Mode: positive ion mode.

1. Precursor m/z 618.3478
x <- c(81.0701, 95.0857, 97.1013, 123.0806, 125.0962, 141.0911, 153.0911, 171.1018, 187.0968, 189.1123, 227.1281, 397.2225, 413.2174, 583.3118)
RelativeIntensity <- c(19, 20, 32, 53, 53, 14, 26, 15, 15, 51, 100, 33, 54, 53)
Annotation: Formula candidates: C30H52NO12+, score 0.19. Mass differences fit H2O + NH3 to 583.3118. Small ions: 171.1018 C9H15O3+, 141.0911 C8H13O2+, 125.0962 C8H13O+, 123.0806 C8H11O+, 97.1013 C7H13+, 95.0857 C7H11+, 81.0701 C6H9+. Retention time: 5.1 min.

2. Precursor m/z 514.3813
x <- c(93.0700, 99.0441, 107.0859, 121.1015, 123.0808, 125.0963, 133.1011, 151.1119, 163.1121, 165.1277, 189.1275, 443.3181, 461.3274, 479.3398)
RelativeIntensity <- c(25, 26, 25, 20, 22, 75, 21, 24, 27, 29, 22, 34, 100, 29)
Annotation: Small ions: 165.1277 C11H17O+, 163.1121 C11H15O+, 151.1119 C10H15O+, 133.1011 C10H13+, 125.0963 C8H13O+, 123.0808 C8H11O+, 121.1015 C9H13+, 107.0859 C8H11+, 99.0441 C5H7O2+, 93.0700 C7H9+. Retention time: 5.1 min.

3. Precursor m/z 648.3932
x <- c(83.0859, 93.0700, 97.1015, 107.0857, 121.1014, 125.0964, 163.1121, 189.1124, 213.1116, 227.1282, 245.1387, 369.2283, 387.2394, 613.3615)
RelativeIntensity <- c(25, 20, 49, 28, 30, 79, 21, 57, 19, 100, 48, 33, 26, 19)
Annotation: Small ions: 163.1121 C11H15O+, 125.0964 C8H13O+, 121.1014 C9H13+, 107.0857 C8H11+, 97.1015 C7H13+, 93.0700 C7H9+, 83.0859 C6H11+. Retention time: 5.1 min.

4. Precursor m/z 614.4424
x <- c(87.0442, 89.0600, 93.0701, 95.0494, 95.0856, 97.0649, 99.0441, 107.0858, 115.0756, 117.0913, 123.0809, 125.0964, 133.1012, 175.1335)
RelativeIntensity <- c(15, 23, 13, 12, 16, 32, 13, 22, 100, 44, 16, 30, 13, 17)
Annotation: Formula candidates: C37H60NO6+, score 0.85. If C37H60NO6+: fragment formulas: 175.1335 C9H19O3+, 133.1012 C10H13+, 125.0964 C8H13O+, 123.0809 C8H11O+, 117.0913 C6H13O2+, 115.0756 C6H11O2+, 107.0858 C8H11+, 99.0441 C5H7O2+, 97.0649 C6H9O+, 95.0856 C7H11+, 95.0494 C6H7O+, 93.0701 C7H9+, 87.0442 C4H7O2+. Retention time: 5.1 min.

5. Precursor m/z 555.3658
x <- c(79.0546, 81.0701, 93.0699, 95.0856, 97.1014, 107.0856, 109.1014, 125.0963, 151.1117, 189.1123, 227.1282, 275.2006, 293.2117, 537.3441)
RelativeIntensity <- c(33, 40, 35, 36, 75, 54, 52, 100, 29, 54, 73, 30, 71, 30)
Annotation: Best ion formula, uncertain: C32H52NaO6+. This ion alone may not settle the call. (p = 0.59). Retention time: 5.1 min.
Peak formulas, by exact mass: 79.0546 = C6H7+; 81.0701 = C6H9+; 93.0699 = C7H9+; 95.0856 = C7H11+; 97.1014 = C7H13+; 107.0856 = C8H11+; 109.1014 = C8H13+; 125.0963 = C8H13O+; 151.1117 = C10H15O+; 189.1123 = C9H17O4+; 227.1282 = C12H19O4+; 275.2006 = C18H27O2+; 293.2117 = C18H29O3+

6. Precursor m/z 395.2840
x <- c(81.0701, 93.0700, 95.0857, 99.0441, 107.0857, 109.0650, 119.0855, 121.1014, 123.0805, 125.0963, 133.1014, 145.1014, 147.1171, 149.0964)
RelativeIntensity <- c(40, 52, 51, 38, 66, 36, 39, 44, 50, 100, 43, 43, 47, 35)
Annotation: Small ions: 149.0964 C10H13O+, 147.1171 C11H15+, 145.1014 C11H13+, 133.1014 C10H13+, 125.0963 C8H13O+, 123.0805 C8H11O+, 121.1014 C9H13+, 119.0855 C9H11+, 109.0650 C7H9O+, 107.0857 C8H11+, 99.0441 C5H7O2+, 95.0857 C7H11+, 93.0700 C7H9+, 81.0701 C6H9+. Retention time: 5.1 min.

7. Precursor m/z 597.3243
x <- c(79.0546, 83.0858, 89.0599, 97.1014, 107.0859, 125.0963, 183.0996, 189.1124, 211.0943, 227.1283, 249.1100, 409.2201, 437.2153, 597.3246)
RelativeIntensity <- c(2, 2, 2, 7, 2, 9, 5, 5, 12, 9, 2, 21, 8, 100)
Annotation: Best ion formula, uncertain: C29H50NaO11+. Retention time: 5.1 min.
Peak formulas, by exact mass: 79.0546 = C6H7+; 83.0858 = C6H11+; 89.0599 = C4H9O2+; 97.1014 = C7H13+; 107.0859 = C8H11+; 125.0963 = C8H13O+; 183.0996 = C8H16NaO3+; 189.1124 = C9H17O4+; 211.0943 = C9H16NaO4+; 227.1283 = C12H19O4+; 249.1100 = C12H18NaO4+; 409.2201 = C20H34NaO7+; 437.2153 = C21H34NaO8+; 597.3246 = C29H50NaO11+ precursor

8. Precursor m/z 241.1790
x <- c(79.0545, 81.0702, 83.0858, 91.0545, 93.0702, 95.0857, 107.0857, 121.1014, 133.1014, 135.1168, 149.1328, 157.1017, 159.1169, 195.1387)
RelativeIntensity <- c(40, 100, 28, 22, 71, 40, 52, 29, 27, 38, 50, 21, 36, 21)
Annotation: A weak lead: FA 12:2;O ethyl ester, C14H24O3, [M+H]+. (p = 0.58). Retention time: 5.1 min.
Peak formulas, by exact mass: 79.0545 = C6H7+; 81.0702 = C6H9+; 83.0858 = C6H11+; 91.0545 = C7H7+; 93.0702 = C7H9+; 95.0857 = C7H11+; 107.0857 = C8H11+; 121.1014 = C9H13+; 135.1168 = C10H15+; 149.1328 = C11H17+ loss of C3H8O3; 157.1017 = C12H13+ loss of C2H12O3; 159.1169 = C12H15+ loss of C2H10O3; 195.1387 = C12H19O2+ loss of C2H6O

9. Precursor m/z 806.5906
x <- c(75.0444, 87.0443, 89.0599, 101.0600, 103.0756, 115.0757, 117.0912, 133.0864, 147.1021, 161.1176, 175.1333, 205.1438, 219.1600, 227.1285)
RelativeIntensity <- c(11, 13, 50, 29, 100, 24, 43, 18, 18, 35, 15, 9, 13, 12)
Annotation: Small ions: 161.1176 C8H17O3+, 147.1021 C7H15O3+, 133.0864 C6H13O3+, 117.0912 C6H13O2+, 115.0757 C6H11O2+, 103.0756 C5H11O2+, 101.0600 C5H9O2+, 89.0599 C4H9O2+, 87.0443 C4H7O2+, 75.0444 C3H7O2+. Often a marker: 133.0864 (polyethylene glycol unit), 89.0599 (polyethylene glycol unit); isomers are possible. Retention time: 5.1 min.

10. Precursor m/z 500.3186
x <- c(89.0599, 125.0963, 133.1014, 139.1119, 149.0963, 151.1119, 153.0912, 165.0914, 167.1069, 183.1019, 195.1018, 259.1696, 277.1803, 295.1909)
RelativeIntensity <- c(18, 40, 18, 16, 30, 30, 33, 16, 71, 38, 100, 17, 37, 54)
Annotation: Small ions: 165.0914 C10H13O2+, 151.1119 C10H15O+, 149.0963 C10H13O+, 139.1119 C9H15O+, 133.1014 C10H13+, 125.0963 C8H13O+, 89.0599 C4H9O2+. Often a marker: 89.0599 (polyethylene glycol unit); isomers are possible. Retention time: 5.1 min.

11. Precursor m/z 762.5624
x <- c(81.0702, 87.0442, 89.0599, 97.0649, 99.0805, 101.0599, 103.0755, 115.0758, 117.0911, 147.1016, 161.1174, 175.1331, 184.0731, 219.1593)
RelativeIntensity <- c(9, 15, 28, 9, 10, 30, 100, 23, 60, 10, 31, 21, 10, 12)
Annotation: Small ions: 161.1174 C8H17O3+, 147.1016 C7H15O3+, 117.0911 C6H13O2+, 115.0758 C6H11O2+, 103.0755 C5H11O2+, 101.0599 C5H9O2+, 99.0805 C6H11O+, 97.0649 C6H9O+, 89.0599 C4H9O2+, 87.0442 C4H7O2+, 81.0702 C6H9+. Often a marker: 89.0599 (polyethylene glycol unit); isomers are possible. Retention time: 5.2 min.

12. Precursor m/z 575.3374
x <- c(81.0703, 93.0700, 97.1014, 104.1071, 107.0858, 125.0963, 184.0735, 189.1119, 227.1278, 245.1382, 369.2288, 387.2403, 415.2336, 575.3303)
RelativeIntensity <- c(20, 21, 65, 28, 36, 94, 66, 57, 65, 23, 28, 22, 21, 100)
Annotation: Small ions: 125.0963 C8H13O+, 107.0858 C8H11+, 104.1071 C5H14NO+, 97.1014 C7H13+, 93.0700 C7H9+, 81.0703 C6H9+. Often a marker: 104.1071 (choline); isomers are possible. Retention time: 5.2 min.

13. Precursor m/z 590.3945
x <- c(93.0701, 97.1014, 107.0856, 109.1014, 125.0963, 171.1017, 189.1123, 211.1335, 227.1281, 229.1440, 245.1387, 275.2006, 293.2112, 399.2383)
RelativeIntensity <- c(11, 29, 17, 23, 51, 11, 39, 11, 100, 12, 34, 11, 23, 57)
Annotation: Small ions: 171.1017 C9H15O3+, 125.0963 C8H13O+, 109.1014 C8H13+, 107.0856 C8H11+, 97.1014 C7H13+, 93.0701 C7H9+. Retention time: 5.2 min.

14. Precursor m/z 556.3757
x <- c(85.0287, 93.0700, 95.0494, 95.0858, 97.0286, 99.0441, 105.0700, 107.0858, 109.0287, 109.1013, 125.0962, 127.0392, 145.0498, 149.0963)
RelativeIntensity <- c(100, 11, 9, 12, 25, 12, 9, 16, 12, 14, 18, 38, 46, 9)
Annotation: Small ions: 149.0963 C10H13O+, 145.0498 C6H9O4+, 127.0392 C6H7O3+, 125.0962 C8H13O+, 109.1013 C8H13+, 109.0287 C6H5O2+, 107.0858 C8H11+, 105.0700 C8H9+, 99.0441 C5H7O2+, 97.0286 C5H5O2+, 95.0858 C7H11+, 95.0494 C6H7O+, 93.0700 C7H9+, 85.0287 C4H5O2+. Retention time: 5.2 min.

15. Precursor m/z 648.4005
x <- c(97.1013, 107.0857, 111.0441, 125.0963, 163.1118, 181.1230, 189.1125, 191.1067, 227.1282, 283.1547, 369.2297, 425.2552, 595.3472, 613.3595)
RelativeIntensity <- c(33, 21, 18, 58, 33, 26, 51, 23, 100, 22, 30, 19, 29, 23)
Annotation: Small ions: 163.1118 C11H15O+, 125.0963 C8H13O+, 111.0441 C6H7O2+, 107.0857 C8H11+, 97.1013 C7H13+. Retention time: 5.2 min.

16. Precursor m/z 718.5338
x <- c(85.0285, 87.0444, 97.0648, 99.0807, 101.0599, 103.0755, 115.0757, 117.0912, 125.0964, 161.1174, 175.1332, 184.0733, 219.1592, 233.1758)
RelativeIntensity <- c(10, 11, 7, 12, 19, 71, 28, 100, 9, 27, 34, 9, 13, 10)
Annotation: Likely formula C35H72O13 ([M+NH4]+, ion C35H76NO13+). (p = 0.88). Retention time: 5.2 min.
Possible structures for C35H72O13 [M+NH4]+ (probability): CC(O)COC(C)COC(C)COC(C)COC(C)COC(C)COC(C)COC(C)COC(C)COC(C)COC(C)COCCO (in silico) (0.13); CC(CO)OCC(C)OCC(C)OCC(C)OCC(C)OCC(C)OCC(C)OCC(C)OCC(C)OCC(C)OCC(C)OCCO (in silico) (0.05); something else (0.82)
Peak formulas, by exact mass: 85.0285 = C4H5O2+; 87.0444 = C4H7O2+; 97.0648 = C6H9O+; 99.0807 = C6H11O+; 101.0599 = C5H9O2+; 103.0755 = C5H11O2+; 115.0757 = C6H11O2+; 117.0912 = C6H13O2+; 125.0964 = C8H13O+; 161.1174 = C8H17O3+; 175.1332 = C9H19O3+; 219.1592 = C11H23O4+; 233.1758 = C12H25O4+

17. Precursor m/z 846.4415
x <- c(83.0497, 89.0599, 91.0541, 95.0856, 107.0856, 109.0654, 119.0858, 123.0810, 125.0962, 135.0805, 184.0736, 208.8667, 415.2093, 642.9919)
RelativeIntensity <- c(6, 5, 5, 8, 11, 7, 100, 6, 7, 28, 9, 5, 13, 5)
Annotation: Small ions: 135.0805 C9H11O+, 125.0962 C8H13O+, 123.0810 C8H11O+, 119.0858 C9H11+, 109.0654 C7H9O+, 107.0856 C8H11+, 95.0856 C7H11+, 91.0541 C7H7+, 89.0599 C4H9O2+, 83.0497 C5H7O+. Retention time: 5.2 min.

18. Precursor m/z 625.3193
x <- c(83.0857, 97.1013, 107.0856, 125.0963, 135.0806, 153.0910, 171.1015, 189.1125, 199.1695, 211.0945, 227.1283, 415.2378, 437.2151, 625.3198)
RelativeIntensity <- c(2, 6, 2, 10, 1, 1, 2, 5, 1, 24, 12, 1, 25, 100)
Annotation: Best ion formula, uncertain: C30H50NaO12+. Retention time: 5.2 min.
Peak formulas, by exact mass: 83.0857 = C6H11+; 97.1013 = C7H13+; 107.0856 = C8H11+; 125.0963 = C8H13O+; 135.0806 = C9H11O+; 153.0910 = C9H13O2+; 171.1015 = C9H15O3+; 189.1125 = C9H17O4+; 199.1695 = C12H23O2+; 211.0945 = C9H16NaO4+; 227.1283 = C12H19O4+; 437.2151 = C21H34NaO8+; 625.3198 = C30H50NaO12+ precursor

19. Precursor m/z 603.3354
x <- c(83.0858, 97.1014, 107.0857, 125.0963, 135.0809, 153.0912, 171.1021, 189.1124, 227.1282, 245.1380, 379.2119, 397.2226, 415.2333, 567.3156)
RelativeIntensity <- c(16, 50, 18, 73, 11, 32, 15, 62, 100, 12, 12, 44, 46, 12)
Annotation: Mass differences fit 2 H2O to 567.3156. Small ions: 171.1021 C9H15O3+, 135.0809 C9H11O+, 125.0963 C8H13O+, 107.0857 C8H11+, 97.1014 C7H13+, 83.0858 C6H11+. Retention time: 5.2 min.

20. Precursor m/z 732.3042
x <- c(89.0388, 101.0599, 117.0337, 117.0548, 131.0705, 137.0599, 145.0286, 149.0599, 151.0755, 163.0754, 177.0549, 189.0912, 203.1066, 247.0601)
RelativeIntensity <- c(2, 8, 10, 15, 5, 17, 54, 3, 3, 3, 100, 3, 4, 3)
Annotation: [M+NH4]+ of C40H42O12; best candidate, uncertain: COc1cc(C=CC(=O)OCC(Cc2ccc(O)c(OC)c2)C(COC(=O)C=Cc2ccc(O)c(OC)c2)Cc2ccc(O)c(OC)c2)ccc1O. Class: Dibenzylbutane lignans. (p = 0.63). Retention time: 5.3 min.
Possible structures for C40H42O12 [M+NH4]+ (probability): COc1cc(C=CC(=O)OCC(Cc2ccc(O)c(OC)c2)C(COC(=O)C=Cc2ccc(O)c(OC)c2)Cc2ccc(O)c(OC)c2)ccc1O (0.63); COc1ccc(C=CC(=O)OCC(Cc2ccc(O)c(OC)c2)C(COC(=O)C=Cc2ccc(O)c(OC)c2)Cc2ccc(O)c(OC)c2)cc1O (0.07); something else (0.30)
Peak formulas, by exact mass: 101.0599 = C5H9O2+; 117.0337 = C8H5O+; 117.0548 = C5H9O3+; 131.0705 = C6H11O3+; 137.0599 = C8H9O2+; 145.0286 = C9H5O2+; 177.0549 = C10H9O3+; 203.1066 = C13H15O2+

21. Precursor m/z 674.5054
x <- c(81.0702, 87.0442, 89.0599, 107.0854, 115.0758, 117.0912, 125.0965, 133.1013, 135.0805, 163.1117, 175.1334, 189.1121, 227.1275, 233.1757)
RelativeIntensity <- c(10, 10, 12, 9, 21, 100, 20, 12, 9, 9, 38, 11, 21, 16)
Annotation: [M+NH4]+ of C33H68O12; best candidate, uncertain: PPG (11), CC(O)COC(C)COC(C)COC(C)COC(C)COC(C)COC(C)COC(C)COC(C)COC(C)COC(C)CO. Class: Organooxygen compounds. This scan alone may not settle the call. (p = 0.65). Retention time: 5.3 min.
Possible structures for C33H68O12 [M+NH4]+ (probability): PPG (11), CC(O)COC(C)COC(C)COC(C)COC(C)COC(C)COC(C)COC(C)COC(C)COC(C)COC(C)CO (0.65); something else (0.35)
Peak formulas, by exact mass: 81.0702 = C6H9+; 87.0442 = C4H7O2+; 89.0599 = C4H9O2+; 107.0854 = C8H11+; 115.0758 = C6H11O2+; 117.0912 = C6H13O2+; 125.0965 = C8H13O+; 133.1013 = C10H13+; 135.0805 = C9H11O+; 163.1117 = C11H15O+; 175.1334 = C9H19O3+; 189.1121 = C9H17O4+; 227.1275 = C12H19O4+; 233.1757 = C12H25O4+

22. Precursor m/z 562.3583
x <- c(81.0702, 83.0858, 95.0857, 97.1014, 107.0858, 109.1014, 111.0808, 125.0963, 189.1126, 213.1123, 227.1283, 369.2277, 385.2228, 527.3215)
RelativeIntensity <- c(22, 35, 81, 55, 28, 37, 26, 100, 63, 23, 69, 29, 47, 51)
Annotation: Best ion formula, uncertain: C28H52NO10+. Retention time: 5.3 min.
Peak formulas, by exact mass: 81.0702 = C6H9+; 83.0858 = C6H11+; 95.0857 = C7H11+; 97.1014 = C7H13+; 107.0858 = C8H11+; 109.1014 = C8H13+; 111.0808 = C7H11O+; 125.0963 = C8H13O+; 189.1126 = C9H17O4+; 213.1123 = C11H17O4+; 227.1283 = C12H19O4+; 369.2277 = C20H33O6+; 385.2228 = C20H33O7+; 527.3215 = C28H47O9+ loss of H2O + NH3

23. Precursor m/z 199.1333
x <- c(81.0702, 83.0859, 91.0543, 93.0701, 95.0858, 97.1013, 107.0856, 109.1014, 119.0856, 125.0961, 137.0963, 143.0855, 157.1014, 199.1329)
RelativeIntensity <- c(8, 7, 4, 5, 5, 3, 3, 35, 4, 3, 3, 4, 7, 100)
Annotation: Likely formula C11H18O3 ([M+H]+, ion C11H19O3+). (p = 0.88). Retention time: 5.3 min.
Peak formulas, by exact mass: 81.0702 = C6H9+; 83.0859 = C6H11+; 91.0543 = C7H7+; 93.0701 = C7H9+; 95.0858 = C7H11+; 97.1013 = C7H13+; 107.0856 = C8H11+ loss of C3H8O3; 109.1014 = C8H13+ loss of C3H6O3; 119.0856 = C9H11+ loss of C2H8O3; 125.0961 = C8H13O+ loss of C3H6O2; 137.0963 = C9H13O+ loss of C2H6O2; 199.1329 = C11H19O3+ precursor

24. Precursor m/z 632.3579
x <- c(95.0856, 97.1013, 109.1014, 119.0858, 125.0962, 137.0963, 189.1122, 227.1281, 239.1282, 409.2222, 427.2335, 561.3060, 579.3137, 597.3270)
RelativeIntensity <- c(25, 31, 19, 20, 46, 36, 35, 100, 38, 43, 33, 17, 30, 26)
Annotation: Small ions: 137.0963 C9H13O+, 125.0962 C8H13O+, 119.0858 C9H11+, 109.1014 C8H13+, 97.1013 C7H13+, 95.0856 C7H11+. Retention time: 5.3 min.

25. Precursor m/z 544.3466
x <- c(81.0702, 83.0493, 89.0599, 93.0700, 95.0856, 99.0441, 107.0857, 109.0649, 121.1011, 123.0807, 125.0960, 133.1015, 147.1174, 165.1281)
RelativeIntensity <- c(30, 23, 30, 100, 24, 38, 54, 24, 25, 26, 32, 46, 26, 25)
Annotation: Best ion formula, uncertain: C28H50NO9+. This ion alone may not settle the call. (p = 0.64). Retention time: 5.3 min.
Peak formulas, by exact mass: 81.0702 = C6H9+; 83.0493 = C5H7O+; 89.0599 = C4H9O2+; 93.0700 = C7H9+; 95.0856 = C7H11+; 99.0441 = C5H7O2+; 107.0857 = C8H11+; 109.0649 = C7H9O+; 121.1011 = C9H13+; 123.0807 = C8H11O+; 125.0960 = C8H13O+; 133.1015 = C10H13+; 147.1174 = C11H15+; 165.1281 = C11H17O+

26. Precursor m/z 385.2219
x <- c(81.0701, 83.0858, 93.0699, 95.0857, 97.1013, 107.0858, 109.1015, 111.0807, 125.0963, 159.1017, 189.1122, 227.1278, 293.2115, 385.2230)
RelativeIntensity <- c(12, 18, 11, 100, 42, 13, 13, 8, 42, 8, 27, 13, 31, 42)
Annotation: Formula candidates: C20H33O7+, score 0.40. Small ions: 159.1017 C8H15O3+, 125.0963 C8H13O+, 111.0807 C7H11O+, 109.1015 C8H13+, 107.0858 C8H11+, 97.1013 C7H13+, 95.0857 C7H11+, 93.0699 C7H9+, 83.0858 C6H11+, 81.0701 C6H9+. Retention time: 5.3 min.

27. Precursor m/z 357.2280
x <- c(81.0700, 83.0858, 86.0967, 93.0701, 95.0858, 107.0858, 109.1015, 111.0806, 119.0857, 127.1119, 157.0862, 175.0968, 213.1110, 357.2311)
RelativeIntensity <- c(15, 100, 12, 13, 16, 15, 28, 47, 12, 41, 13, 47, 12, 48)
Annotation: Small ions: 157.0862 C8H13O3+, 127.1119 C8H15O+, 119.0857 C9H11+, 111.0806 C7H11O+, 109.1015 C8H13+, 107.0858 C8H11+, 95.0858 C7H11+, 93.0701 C7H9+, 86.0967 C5H12N+, 83.0858 C6H11+, 81.0700 C6H9+. Retention time: 5.3 min.

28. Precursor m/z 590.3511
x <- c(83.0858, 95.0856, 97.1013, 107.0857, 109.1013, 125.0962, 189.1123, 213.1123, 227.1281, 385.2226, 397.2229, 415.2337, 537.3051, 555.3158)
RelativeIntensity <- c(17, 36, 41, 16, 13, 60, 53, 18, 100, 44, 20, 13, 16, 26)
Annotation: Small ions: 125.0962 C8H13O+, 109.1013 C8H13+, 107.0857 C8H11+, 97.1013 C7H13+, 95.0856 C7H11+, 83.0858 C6H11+. Retention time: 5.3 min.

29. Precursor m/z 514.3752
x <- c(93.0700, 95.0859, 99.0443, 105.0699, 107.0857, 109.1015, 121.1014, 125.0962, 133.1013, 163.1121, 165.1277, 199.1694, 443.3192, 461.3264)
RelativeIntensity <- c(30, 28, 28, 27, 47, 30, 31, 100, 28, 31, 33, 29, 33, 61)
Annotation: Best ion formula, uncertain: C28H52NO7+. This ion alone may not settle the call. (p = 0.63). Retention time: 5.3 min.
Peak formulas, by exact mass: 93.0700 = C7H9+; 95.0859 = C7H11+; 99.0443 = C5H7O2+; 105.0699 = C8H9+; 107.0857 = C8H11+; 109.1015 = C8H13+; 121.1014 = C9H13+; 125.0962 = C8H13O+; 133.1013 = C10H13+; 163.1121 = C11H15O+; 165.1277 = C11H17O+; 199.1694 = C12H23O2+; 461.3264 = C28H45O5+ loss of 2 H2O + NH3

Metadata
Organism listed for the study: Homo sapiens
Instrument: Q Exactive
This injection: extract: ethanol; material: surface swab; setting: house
Title: Homechem LCMS data
MassIVE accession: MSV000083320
